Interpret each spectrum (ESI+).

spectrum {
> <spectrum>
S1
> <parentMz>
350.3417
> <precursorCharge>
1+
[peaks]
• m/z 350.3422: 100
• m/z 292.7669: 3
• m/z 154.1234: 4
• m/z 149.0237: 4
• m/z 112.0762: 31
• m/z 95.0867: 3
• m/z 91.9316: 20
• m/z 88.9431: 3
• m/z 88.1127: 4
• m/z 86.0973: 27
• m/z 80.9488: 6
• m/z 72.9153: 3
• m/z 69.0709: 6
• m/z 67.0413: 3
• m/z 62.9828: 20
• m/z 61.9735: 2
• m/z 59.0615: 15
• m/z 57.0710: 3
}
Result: C23H44NO+; most likely C23H43NO as [M+H]+. No structure assigned. Class: Piperidines. Confidence 0.86. RT 18.6 min.
Assigned peaks: m/z 350.3422 precursor; m/z 154.1234 C9H16NO+; m/z 112.0762 C6H10NO+; m/z 95.0867 C7H11+; m/z 88.1127 C5H14N+; m/z 86.0973 C5H12N+; m/z 69.0709 C5H9+; m/z 57.0710 C4H9+

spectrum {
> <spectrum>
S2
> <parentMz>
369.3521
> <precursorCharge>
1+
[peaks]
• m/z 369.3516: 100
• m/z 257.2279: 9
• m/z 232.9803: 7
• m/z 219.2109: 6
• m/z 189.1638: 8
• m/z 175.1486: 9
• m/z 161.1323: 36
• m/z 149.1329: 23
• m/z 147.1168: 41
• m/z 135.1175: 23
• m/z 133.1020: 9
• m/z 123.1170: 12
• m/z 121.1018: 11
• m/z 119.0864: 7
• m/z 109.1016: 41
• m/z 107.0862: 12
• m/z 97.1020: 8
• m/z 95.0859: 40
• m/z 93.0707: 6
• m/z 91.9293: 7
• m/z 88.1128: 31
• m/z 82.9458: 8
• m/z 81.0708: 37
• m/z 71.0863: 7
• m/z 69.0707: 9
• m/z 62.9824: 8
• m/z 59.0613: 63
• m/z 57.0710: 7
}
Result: Best ion formula, uncertain: C27H45+. Confidence 0.71. RT 18.8 min.
Structure candidates, most likely first: Cholesterol, CC(C)CCCC(C)C1CCC2C3CC=C4CC(O)CCC4(C)C3CCC12C as [M+H-H2O]+: 5%; Cholesta-3,5-diene, CC(C)CCCC(C)C1CCC2C3CC=C4C=CCCC4(C)C3CCC12C as [M+H]+: 5%; CC(C)CCCC(C)C1CCC2C3CCC4CC(O)CC(O)C4(C)C3CCC12C as [M+H-2H2O]+: 4%; 5alpha-cholestane-5,6beta-diol, CC(C)CCCC(C)C1CCC2C3CC(O)C4(O)CCCCC4(C)C3CCC12C as [M+H-2H2O]+: 3%; something else: 83%
Assigned peaks: m/z 369.3516 precursor; m/z 257.2279 C19H29+; m/z 219.2109 C16H27+; m/z 189.1638 C14H21+; m/z 175.1486 C13H19+; m/z 161.1323 C12H17+; m/z 149.1329 C11H17+; m/z 147.1168 C11H15+; m/z 135.1175 C10H15+; m/z 133.1020 C10H13+; m/z 123.1170 C9H15+; m/z 121.1018 C9H13+; m/z 119.0864 C9H11+; m/z 109.1016 C8H13+; m/z 107.0862 C8H11+; m/z 97.1020 C7H13+; m/z 95.0859 C7H11+; m/z 93.0707 C7H9+; m/z 81.0708 C6H9+; m/z 71.0863 C5H11+; m/z 69.0707 C5H9+; m/z 57.0710 C4H9+

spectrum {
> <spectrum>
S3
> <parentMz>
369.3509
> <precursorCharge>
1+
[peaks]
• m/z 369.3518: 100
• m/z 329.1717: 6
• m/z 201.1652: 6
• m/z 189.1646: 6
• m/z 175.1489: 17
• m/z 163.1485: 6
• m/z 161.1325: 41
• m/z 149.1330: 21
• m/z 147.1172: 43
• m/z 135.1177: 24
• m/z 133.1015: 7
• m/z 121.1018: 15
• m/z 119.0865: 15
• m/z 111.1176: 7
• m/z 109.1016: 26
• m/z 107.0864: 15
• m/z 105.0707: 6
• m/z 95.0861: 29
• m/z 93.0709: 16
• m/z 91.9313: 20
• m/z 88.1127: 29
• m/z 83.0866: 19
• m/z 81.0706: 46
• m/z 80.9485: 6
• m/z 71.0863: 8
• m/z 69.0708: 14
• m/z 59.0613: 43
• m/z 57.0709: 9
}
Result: Best ion formula, uncertain: C27H45+. Class: Steroids and steroid derivatives. Confidence 0.78. RT 18.5 min.
Assigned peaks: m/z 369.3518 precursor; m/z 201.1652 C15H21+; m/z 189.1646 C14H21+; m/z 175.1489 C13H19+; m/z 163.1485 C12H19+; m/z 161.1325 C12H17+; m/z 149.1330 C11H17+; m/z 147.1172 C11H15+; m/z 135.1177 C10H15+; m/z 133.1015 C10H13+; m/z 121.1018 C9H13+; m/z 119.0865 C9H11+; m/z 111.1176 C8H15+; m/z 109.1016 C8H13+; m/z 107.0864 C8H11+; m/z 105.0707 C8H9+; m/z 95.0861 C7H11+; m/z 93.0709 C7H9+; m/z 83.0866 C6H11+; m/z 81.0706 C6H9+; m/z 71.0863 C5H11+; m/z 69.0708 C5H9+; m/z 57.0709 C4H9+

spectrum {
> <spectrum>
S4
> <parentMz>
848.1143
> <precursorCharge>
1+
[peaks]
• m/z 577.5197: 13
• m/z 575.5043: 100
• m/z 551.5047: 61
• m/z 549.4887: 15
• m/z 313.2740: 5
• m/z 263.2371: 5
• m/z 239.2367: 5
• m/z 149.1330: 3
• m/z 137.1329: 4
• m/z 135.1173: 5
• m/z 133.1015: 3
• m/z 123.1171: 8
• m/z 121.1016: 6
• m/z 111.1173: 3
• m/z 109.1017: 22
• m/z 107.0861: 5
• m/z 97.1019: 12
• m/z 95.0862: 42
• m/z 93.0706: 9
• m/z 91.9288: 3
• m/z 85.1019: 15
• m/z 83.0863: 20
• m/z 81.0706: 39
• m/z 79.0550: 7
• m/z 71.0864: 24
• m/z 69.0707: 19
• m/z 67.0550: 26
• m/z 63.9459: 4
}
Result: Low-mass fragments fit 135.1173 C10H15+, 123.1171 C9H15+, 121.1016 C9H13+, 109.1017 C8H13+, 97.1019 C7H13+, 95.0862 C7H11+, 93.0706 C7H9+, 85.1019 C6H13+, 83.0863 C6H11+, 81.0706 C6H9+, 79.0550 C6H7+, 71.0864 C5H11+, 69.0707 C5H9+, 67.0550 C5H7+. No confident formula. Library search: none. RT 16.6 min.

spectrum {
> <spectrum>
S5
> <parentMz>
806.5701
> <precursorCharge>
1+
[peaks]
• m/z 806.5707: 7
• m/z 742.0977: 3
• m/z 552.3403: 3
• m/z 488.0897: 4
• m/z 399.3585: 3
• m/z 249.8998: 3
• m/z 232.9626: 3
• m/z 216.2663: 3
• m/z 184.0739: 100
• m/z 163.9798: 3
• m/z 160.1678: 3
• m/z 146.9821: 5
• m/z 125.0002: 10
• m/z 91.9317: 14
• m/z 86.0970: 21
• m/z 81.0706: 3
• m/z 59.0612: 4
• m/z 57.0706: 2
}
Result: C46H81NO8P+; most likely C46H80NO8P as [M+H]+. No structure assigned. A better scan would help confirm this. Confidence 0.79. RT 17.8 min.
Assigned peaks: m/z 806.5707 precursor; m/z 125.0002 C2H6O4P+; m/z 86.0970 C5H12N+

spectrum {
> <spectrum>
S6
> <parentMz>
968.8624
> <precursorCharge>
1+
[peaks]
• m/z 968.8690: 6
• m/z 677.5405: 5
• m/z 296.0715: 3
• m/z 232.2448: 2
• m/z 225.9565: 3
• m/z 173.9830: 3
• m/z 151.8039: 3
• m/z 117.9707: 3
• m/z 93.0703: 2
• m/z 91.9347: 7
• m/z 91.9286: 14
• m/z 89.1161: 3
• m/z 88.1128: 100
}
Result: Best ion formula, uncertain: C62H114NO6+. Confidence 0.73. RT 17.9 min.

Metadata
Sample origin: Homo sapiens
Mass spectrometer: Q-Exactive
Study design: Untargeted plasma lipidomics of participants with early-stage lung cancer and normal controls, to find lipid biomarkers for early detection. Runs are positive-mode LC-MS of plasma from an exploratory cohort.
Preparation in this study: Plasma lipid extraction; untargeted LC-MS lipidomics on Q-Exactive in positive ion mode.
Run details: material: plasma; method: positive mode LC-MS, Q-Exactive; clinical group: early-stage lung cancer
Study: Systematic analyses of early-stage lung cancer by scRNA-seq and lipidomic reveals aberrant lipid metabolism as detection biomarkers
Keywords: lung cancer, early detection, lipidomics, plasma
